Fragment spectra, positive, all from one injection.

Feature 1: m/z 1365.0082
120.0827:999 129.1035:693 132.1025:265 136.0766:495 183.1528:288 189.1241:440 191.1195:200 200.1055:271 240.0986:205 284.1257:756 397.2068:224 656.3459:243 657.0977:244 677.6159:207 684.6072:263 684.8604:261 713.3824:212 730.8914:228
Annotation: Fragments with one fitting formula: 136.0766 C8H10NO+. No formula scored well. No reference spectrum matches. Observed at 6.8 min.

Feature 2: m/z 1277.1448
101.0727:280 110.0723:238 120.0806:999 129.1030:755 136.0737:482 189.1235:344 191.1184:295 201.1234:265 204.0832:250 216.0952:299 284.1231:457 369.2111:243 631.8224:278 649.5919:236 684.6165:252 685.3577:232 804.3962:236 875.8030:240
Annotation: No formula scored well. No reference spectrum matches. Observed at 6.8 min.

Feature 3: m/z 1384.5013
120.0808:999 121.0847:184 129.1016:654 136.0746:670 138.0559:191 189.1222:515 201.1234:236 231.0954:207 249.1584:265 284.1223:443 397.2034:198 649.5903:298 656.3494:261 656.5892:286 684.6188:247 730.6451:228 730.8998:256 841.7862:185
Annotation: Fragments with one fitting formula: 138.0559 C7H8NO2+. No formula scored well. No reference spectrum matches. Observed at 6.9 min.

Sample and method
Organism or sample type: Homo sapiens
Acquired on: maXis
Preparation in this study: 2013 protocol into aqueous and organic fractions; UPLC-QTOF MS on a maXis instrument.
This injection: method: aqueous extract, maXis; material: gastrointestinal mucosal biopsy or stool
Project: Human dataset
